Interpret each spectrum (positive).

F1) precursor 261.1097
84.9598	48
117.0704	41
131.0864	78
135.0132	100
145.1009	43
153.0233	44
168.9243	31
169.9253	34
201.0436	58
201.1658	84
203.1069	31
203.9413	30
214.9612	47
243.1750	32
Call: Ion formula probably C13H18NaO4+. This spectrum alone may not be enough to confirm it. The spectrum may be mixed. It comes off at 11.8 min. Energy setting: 32.

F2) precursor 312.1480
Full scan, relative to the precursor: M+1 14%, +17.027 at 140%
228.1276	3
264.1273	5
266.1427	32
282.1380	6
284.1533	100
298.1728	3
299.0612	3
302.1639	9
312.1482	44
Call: Reads as calcium adduct ion (CaC14H26NO4+). It comes off at 11.9 min. Energy setting: 32.

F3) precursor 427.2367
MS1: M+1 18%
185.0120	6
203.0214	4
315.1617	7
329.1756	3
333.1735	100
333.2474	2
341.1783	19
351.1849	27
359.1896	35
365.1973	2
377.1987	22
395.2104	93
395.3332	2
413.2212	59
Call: Precursor loses CH4O to 395.2104. Ranked ion formulas (unconfirmed): C19H39O8S+, score 0.09. It comes off at 11.9 min. Energy setting: 32.

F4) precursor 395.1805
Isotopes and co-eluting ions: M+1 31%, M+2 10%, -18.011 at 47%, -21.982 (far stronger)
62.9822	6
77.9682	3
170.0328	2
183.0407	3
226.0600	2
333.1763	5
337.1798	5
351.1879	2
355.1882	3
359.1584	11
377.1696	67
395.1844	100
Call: Precursor loses H2O to 377.1696. Ranked ion formulas (unconfirmed): C17H28N2NaO7+, score 0.21. It comes off at 12.0 min. Energy setting: 32.

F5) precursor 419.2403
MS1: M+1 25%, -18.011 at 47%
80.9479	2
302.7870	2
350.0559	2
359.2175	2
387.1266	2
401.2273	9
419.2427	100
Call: Ion formula probably C22H36NaO6+. A better scan would help confirm this. It comes off at 11.9 min. Energy setting: 32.

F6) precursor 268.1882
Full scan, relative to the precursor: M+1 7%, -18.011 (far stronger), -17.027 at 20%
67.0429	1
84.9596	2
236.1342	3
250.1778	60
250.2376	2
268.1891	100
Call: Precursor loses H2O to 250.1778. Ranked ion formulas (unconfirmed): C13H27NNaO3+, score 0.13. It comes off at 11.9 min. Energy setting: 32.

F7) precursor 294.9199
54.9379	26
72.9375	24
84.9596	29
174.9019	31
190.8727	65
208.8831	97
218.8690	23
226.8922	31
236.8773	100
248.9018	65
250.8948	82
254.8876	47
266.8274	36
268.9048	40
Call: Reads as inorganic or metal-containing ion. The spectrum may be mixed. It comes off at 11.9 min. Energy setting: 32.

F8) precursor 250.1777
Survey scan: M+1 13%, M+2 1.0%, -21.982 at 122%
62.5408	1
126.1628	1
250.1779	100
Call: The ion is C13H25NNaO2+. This ion alone may not settle the call. It comes off at 12.0 min. Energy setting: 32.

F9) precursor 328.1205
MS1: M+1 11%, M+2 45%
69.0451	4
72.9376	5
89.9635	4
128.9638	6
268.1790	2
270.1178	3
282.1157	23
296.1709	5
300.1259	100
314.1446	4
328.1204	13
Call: Precursor loses CO to 300.1259, CH2O2 to 282.1157. Ranked ion formulas (unconfirmed): C15H22NO5S+, score 0.08. It comes off at 11.9 min. Energy setting: 32.

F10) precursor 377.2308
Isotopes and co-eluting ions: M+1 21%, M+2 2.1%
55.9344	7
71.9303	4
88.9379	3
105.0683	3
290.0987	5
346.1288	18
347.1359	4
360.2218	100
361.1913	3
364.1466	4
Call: The ion is C20H34NaO5+. A better scan would help confirm this. Much of the strong signal is not assigned to this ion. It comes off at 11.8 min. Energy setting: 32.

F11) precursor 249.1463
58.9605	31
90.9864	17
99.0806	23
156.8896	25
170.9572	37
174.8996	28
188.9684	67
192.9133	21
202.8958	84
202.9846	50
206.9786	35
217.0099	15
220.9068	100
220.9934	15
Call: Reads as inorganic or metal-containing ion. The spectrum may be mixed. It comes off at 11.9 min. Energy setting: 32.

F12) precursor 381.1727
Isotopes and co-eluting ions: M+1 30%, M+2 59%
80.9485	11
100.1122	100	C6H14N+
101.1162	27
312.0200	12
349.1958	20
Call: Ion formula probably C23H26ClN2O+. It comes off at 11.8 min. Energy setting: 32.
Possible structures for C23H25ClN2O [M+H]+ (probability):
- 0.28 Opaganib, O=C(NCc1ccncc1)C12CC3CC(C1)CC(c1ccc(Cl)cc1)(C3)C2
- 0.72 something else

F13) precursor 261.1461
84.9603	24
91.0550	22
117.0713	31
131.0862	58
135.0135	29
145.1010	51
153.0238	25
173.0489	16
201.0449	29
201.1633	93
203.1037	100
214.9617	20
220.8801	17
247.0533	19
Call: Unknown. The spectrum may be mixed. It comes off at 11.9 min. Energy setting: 32.

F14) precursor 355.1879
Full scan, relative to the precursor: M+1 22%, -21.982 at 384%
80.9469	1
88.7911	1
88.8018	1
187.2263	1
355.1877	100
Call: Ion formula probably C20H28NaO4+. A better scan would help confirm this. It comes off at 12.0 min. Energy setting: 32.

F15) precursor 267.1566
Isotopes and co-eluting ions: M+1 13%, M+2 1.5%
235.1306	93	C12H20NaO3+ loss of CH4O
235.2106	2
249.1458	29	C13H22NaO3+ loss of H2O
253.1266	2
267.1570	100	C13H24NaO4+ (precursor)
Call: Likely formula C13H24O4 ([M+Na]+, ion C13H24NaO4+). A better scan would help confirm this. It comes off at 11.8 min. Energy setting: 32.
Possible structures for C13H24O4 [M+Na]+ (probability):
- 0.12 Brassylic acid, O=C(O)CCCCCCCCCCCC(=O)O
- 0.88 something else

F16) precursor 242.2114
81.0702	16	C6H9+
83.0856	14	C6H11+
95.0856	33	C7H11+
97.1014	9	C7H13+
109.1012	23	C8H13+
133.1017	9	C10H13+
175.1481	22	C13H19+ loss of CH9NO2
182.9403	16
183.9123	84
193.1596	11	C13H21O+ loss of CH7NO
201.9234	30
210.1856	16	C13H24NO+ loss of CH4O
227.9363	20
242.2115	100	C14H28NO2+ (precursor)
Call: The ion is C14H28NO2+. The spectrum may be mixed. It comes off at 11.9 min. Energy setting: 32.

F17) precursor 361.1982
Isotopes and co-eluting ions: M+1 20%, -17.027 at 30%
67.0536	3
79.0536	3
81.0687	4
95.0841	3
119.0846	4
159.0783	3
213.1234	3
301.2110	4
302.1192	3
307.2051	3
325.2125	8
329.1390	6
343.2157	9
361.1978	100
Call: Ion formula probably C19H30NaO5+. A better scan would help confirm this. It comes off at 11.9 min. Energy setting: 32.

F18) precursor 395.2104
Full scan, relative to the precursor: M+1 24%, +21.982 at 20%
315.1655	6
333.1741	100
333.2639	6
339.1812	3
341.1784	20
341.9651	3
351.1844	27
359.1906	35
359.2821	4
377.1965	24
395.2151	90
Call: Precursor loses 2 H2O to 359.1906, 3 H2O to 341.1784. Ranked ion formulas (unconfirmed): C18H37O5P2+, score 0.18. It comes off at 11.9 min. Energy setting: 32.

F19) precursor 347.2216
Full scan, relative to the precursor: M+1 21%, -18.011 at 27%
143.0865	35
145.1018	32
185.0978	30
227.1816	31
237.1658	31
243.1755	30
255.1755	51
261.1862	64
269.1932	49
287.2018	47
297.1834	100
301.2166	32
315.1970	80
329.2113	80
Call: Precursor loses H2O to 329.2113, CH2O2 to 301.2166, C2H4O2 to 287.2018. Fragments with one fitting formula: 145.1018 C11H13+. It comes off at 12.0 min. Energy setting: 32.

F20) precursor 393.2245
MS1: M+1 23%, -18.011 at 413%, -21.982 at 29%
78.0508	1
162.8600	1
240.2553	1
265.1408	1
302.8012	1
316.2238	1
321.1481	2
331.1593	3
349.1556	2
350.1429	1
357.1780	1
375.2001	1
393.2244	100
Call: The ion is C20H34NaO6+. A better scan would help confirm this. It comes off at 11.9 min. Energy setting: 32.

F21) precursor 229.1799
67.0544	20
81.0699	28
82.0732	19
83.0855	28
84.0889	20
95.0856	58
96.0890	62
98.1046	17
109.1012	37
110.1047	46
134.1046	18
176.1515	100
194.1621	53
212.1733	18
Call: Likely formula C13H24O3 ([M+H]+, ion C13H25O3+). Much of the strong signal is not assigned to this ion. The spectrum may be mixed. It comes off at 11.9 min. Energy setting: 32.

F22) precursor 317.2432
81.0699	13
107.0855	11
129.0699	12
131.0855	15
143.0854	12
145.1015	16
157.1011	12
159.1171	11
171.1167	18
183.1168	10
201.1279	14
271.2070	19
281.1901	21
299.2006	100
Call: Ion formula probably C16H33N2O4+. A better scan would help confirm this. The spectrum may be mixed. It comes off at 11.8 min. Energy setting: 32.

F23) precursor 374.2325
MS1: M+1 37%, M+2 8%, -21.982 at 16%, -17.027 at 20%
139.0630	2
151.0641	2
176.0700	3	C10H10NO2+
177.0787	5	C10H11NO2+•
190.0867	9	C11H12NO2+
191.0943	18	C11H13NO2+•
202.1606	2
204.1018	10	C12H14NO2+
205.1115	2
218.1196	2
247.1569	11	C15H21NO2+•
248.1653	4	C15H22NO2+
356.2179	3
374.2311	100	C22H32NO4+ (precursor)
Call: Ion formula probably C22H32NO4+. It comes off at 11.8 min. Energy setting: 32.

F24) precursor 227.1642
67.0545	22	C5H7+
71.0493	100	C4H7O+
81.0700	42	C6H9+
84.9598	53
93.0697	26	C7H9+
95.0856	22	C7H11+
143.0864	25	C11H11+ loss of C2H12O3
149.1327	29	C11H17+ loss of C2H6O3
159.1174	23	C12H15+ loss of CH8O3
168.9245	25
185.9282	22
195.1003	28
203.9382	24
212.9451	40
Call: Likely formula C13H22O3 ([M+H]+, ion C13H23O3+). The spectrum may be mixed. It comes off at 11.8 min. Energy setting: 32.

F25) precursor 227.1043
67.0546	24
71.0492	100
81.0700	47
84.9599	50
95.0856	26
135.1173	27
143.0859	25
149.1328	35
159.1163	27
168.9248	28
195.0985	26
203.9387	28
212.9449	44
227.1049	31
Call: Fragments with one fitting formula: 143.0859 C11H11+, 135.1173 C10H15+, 95.0856 C7H11+, 81.0700 C6H9+, 71.0492 C4H7O+, 67.0546 C5H7+. The spectrum may be mixed. It comes off at 11.8 min. Energy setting: 32.

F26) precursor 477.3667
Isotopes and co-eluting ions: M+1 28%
174.8093	11
244.1909	9	C13H26NO3+
250.1773	100	C13H25NNaO2+
357.2010	12
Call: Likely formula C13H25NO2 ([2M+Na]+, ion C26H50N2NaO4+). This ion alone may not settle the call. It comes off at 11.9 min. Energy setting: 32.

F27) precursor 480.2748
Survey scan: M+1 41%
94.0650	2	C6H8N+
119.0728	2
126.0219	3
132.0815	4	C9H10N+
189.1519	9	C13H19N+•
190.1587	4	C13H20N+
200.1434	26	C14H18N+
246.1487	9	C15H20NO2+
297.1347	3
310.1447	2	C19H20NO3+
353.1990	6	C22H27NO3+•
354.2048	2
434.2703	3	C28H36NO3+ loss of CH2O2
480.2751	100	C29H38NO5+ (precursor)
Call: Likely formula C29H37NO5 ([M+H]+, ion C29H38NO5+). It comes off at 11.8 min. Energy setting: 32.

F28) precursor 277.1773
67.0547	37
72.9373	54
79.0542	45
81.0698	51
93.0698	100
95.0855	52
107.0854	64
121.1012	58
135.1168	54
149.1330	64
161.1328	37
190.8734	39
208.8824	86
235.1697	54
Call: Reads as inorganic or metal-containing ion. A better scan would help confirm this. The spectrum may be mixed. It comes off at 11.9 min. Energy setting: 32.

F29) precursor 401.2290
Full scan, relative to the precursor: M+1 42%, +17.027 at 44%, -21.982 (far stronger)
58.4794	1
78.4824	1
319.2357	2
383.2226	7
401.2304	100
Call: The ion is C22H34NaO5+. A better scan would help confirm this. It comes off at 11.9 min. Energy setting: 32.

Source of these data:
Instrument: Thermo Q Exactive HF-X Orbitrap
Sample metadata: run type: pooled QC; material: Seminal plasma; chromatography: Reversed phase; Acquity UPLC HSS T3 C18 (100 x 2.1mm, 1.8um)
Study: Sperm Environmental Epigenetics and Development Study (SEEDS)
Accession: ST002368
